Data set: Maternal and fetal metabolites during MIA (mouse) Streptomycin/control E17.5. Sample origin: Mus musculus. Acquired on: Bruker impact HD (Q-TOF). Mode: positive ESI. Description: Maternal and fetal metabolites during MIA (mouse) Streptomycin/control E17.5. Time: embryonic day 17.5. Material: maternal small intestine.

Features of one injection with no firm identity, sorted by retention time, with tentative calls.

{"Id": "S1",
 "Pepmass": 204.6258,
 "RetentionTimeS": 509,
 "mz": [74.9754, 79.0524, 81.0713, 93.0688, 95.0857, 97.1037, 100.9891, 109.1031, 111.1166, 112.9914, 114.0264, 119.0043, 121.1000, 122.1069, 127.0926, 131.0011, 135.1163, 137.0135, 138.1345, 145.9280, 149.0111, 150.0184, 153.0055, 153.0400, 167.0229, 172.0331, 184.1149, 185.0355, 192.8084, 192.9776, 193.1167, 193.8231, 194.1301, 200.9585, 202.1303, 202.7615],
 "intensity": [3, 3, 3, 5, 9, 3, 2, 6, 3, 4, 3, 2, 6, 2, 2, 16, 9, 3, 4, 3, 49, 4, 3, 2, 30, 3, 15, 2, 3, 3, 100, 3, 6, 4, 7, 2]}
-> Unknown.

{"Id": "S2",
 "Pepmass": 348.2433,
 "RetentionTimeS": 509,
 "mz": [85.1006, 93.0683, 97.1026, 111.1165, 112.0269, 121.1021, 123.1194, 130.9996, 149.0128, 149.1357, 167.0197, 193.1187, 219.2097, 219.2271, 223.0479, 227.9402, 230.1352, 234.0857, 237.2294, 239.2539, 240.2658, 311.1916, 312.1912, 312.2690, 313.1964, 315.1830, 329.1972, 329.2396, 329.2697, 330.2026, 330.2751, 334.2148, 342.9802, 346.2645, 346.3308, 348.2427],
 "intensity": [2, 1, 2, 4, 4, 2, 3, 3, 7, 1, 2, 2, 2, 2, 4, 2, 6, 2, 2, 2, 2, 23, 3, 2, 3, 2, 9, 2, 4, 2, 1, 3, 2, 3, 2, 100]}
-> Fragments with one fitting formula: 121.1021 C9H13+, 111.1165 C8H15+, 85.1006 C6H13+.

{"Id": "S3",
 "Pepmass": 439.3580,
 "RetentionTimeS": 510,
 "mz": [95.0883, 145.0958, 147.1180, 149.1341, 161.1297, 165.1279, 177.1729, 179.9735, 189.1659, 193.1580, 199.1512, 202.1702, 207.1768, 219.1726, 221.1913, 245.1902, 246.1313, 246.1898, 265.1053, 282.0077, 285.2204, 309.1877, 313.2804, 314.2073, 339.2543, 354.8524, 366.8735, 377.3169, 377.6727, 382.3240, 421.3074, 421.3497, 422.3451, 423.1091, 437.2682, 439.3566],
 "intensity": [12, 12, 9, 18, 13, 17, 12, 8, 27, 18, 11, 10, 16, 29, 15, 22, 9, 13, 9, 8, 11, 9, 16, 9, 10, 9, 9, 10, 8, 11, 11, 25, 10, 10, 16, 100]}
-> Best ion formula, uncertain: C30H47O2+.

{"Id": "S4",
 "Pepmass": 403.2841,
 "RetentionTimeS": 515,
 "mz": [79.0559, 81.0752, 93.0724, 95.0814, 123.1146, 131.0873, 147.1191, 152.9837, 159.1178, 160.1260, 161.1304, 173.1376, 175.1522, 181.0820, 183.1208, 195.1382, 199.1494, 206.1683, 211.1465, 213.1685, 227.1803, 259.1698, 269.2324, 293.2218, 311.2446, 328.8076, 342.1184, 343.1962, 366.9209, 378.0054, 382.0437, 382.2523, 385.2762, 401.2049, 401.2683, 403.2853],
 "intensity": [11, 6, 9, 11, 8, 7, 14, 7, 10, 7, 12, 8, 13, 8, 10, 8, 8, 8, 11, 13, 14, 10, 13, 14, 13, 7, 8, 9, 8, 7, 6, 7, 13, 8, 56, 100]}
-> Best ion formula, uncertain: C25H39O4+.

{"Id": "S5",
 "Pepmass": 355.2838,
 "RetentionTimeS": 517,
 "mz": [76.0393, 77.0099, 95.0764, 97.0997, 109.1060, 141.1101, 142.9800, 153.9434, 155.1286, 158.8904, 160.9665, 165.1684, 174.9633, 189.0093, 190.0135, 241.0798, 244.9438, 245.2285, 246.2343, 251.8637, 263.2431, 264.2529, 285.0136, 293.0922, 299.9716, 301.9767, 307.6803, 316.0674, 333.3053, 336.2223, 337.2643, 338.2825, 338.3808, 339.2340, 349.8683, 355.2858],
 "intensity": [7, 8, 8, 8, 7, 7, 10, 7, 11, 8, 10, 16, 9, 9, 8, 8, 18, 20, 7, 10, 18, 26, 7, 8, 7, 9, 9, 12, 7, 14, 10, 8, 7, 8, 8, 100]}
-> Ion formula C21H39O4+; adduct and structure open. A better scan would help confirm this.

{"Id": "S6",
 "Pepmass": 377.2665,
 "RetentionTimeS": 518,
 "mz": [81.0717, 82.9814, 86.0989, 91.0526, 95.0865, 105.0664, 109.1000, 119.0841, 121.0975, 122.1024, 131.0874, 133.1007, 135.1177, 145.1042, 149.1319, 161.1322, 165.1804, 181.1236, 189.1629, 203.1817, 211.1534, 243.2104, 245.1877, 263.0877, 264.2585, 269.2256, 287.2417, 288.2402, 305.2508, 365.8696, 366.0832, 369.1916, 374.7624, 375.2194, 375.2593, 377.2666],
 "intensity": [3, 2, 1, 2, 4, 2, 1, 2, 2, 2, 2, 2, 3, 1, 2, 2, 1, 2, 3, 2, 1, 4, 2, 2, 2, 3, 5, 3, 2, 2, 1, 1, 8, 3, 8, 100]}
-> Ion formula C21H38NaO4+; adduct and structure open. Another ion of the same compound would help confirm this.

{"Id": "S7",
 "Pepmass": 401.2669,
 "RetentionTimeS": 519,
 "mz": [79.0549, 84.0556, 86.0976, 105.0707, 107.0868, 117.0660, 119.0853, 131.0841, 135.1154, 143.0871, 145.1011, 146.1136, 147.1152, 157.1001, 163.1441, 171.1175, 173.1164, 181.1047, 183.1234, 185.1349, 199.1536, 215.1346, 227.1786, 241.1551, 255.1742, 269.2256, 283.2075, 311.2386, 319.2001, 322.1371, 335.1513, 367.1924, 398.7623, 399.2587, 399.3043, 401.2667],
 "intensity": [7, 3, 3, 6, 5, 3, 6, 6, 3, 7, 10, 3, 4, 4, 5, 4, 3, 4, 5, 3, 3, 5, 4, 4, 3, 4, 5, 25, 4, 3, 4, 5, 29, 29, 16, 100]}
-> Mass differences fit C5H8O4 to 269.2256. Fragments with one fitting formula: 171.1175 C13H15+, 163.1441 C7H19N2O2+, 145.1011 C11H13+, 119.0853 C9H11+, 117.0660 C4H9N2O2+, 105.0707 C8H9+, 84.0556 C3H6N3+, 79.0549 C6H7+.

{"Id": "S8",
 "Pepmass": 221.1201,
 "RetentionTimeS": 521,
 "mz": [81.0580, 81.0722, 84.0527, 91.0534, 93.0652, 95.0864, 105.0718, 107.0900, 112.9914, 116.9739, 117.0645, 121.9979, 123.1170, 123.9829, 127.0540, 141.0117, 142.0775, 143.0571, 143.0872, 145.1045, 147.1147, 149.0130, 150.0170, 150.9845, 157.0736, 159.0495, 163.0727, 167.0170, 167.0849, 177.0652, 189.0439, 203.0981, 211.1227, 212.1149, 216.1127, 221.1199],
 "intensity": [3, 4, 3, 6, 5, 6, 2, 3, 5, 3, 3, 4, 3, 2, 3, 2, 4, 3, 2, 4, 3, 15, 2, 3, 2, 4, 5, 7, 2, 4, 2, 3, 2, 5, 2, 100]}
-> No confident match or formula.

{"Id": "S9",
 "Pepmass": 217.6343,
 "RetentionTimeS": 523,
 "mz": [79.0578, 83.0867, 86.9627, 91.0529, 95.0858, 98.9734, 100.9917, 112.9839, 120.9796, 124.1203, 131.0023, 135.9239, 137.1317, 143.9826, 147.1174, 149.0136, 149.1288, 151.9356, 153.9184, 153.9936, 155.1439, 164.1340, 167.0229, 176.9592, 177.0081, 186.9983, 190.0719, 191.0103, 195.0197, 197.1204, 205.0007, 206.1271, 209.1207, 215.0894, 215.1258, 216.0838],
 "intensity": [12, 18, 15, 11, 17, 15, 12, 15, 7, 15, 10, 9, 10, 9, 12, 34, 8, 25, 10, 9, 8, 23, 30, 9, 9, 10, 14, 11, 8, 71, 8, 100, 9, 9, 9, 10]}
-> Unassigned.

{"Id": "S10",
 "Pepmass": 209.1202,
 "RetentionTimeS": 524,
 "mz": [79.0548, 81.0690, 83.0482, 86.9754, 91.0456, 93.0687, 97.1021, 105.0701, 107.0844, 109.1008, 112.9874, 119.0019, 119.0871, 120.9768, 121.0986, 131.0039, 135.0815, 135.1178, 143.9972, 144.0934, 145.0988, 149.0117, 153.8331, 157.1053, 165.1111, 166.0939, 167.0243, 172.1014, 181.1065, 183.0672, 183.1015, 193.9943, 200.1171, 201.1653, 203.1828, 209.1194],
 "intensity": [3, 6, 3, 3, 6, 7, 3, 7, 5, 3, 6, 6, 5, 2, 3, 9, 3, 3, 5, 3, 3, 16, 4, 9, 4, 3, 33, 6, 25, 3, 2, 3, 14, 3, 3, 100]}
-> Unknown.

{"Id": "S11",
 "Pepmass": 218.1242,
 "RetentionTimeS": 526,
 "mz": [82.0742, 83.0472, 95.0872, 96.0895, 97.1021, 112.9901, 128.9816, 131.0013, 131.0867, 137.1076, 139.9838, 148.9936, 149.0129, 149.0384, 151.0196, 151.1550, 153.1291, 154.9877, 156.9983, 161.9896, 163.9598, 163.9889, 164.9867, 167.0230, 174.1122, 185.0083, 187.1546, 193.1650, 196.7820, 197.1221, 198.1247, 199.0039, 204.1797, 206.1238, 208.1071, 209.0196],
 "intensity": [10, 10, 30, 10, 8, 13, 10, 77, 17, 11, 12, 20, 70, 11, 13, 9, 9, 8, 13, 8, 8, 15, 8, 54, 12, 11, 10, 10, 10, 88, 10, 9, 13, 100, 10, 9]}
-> Unknown.

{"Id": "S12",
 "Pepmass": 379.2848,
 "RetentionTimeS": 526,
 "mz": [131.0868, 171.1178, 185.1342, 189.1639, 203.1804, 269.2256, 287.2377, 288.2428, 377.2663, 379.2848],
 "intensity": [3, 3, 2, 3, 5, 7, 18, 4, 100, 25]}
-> Ion formula C23H39O4+; adduct and structure open. A better scan would help confirm this.

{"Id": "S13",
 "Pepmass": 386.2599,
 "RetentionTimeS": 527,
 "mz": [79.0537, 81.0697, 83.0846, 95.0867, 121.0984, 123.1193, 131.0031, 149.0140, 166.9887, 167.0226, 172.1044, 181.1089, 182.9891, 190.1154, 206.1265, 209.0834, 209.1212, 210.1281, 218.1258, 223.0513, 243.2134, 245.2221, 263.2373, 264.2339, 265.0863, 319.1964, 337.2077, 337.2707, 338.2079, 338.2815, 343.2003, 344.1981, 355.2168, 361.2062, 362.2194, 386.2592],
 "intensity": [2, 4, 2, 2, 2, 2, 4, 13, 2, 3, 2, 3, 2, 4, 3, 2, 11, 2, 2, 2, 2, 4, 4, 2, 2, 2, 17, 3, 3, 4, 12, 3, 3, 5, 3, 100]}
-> Mass differences fit CH5N to 355.2168. Fragments with one fitting formula: 81.0697 C6H9+, 79.0537 C6H7+.

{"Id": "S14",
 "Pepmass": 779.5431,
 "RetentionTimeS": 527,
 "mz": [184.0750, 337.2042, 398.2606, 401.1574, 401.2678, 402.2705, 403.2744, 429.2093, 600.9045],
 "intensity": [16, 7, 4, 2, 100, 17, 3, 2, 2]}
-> A weak lead: MG 20:4, C23H38O4, [2M+Na]+. Another ion of the same compound would help confirm this.

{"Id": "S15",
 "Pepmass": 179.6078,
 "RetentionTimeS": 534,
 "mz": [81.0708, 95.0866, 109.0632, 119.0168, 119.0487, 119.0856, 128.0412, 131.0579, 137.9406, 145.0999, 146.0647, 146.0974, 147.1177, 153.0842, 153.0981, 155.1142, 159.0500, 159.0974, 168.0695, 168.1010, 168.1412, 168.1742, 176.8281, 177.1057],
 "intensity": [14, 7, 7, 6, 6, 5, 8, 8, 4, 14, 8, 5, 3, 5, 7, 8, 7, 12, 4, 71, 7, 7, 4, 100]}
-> Not annotated.

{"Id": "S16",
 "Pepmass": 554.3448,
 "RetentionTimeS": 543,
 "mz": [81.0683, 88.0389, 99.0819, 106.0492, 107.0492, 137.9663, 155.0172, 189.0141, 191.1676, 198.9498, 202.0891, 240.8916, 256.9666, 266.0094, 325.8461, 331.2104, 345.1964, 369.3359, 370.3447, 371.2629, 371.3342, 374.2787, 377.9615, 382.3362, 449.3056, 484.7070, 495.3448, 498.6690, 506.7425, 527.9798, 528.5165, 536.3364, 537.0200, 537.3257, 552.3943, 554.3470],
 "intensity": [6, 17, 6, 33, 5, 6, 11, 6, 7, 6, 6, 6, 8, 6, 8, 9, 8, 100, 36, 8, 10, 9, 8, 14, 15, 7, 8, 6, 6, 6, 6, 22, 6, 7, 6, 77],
 "annotation": ["", "C3H6NO2+", "", "C3H8NO3+", "C7H7O+", "", "", "", "", "", "", "", "", "", "", "C17H31O6+", "", "C23H45O3+", "", "", "", "", "", "", "", "", "C25H52O7P+ loss of CHNO2", "", "", "", "", "C26H51NO8P+ loss of H2O", "", "", "", "precursor"]}
-> A weak lead: LPS 20:0, C26H52NO9P, [M+H]+.
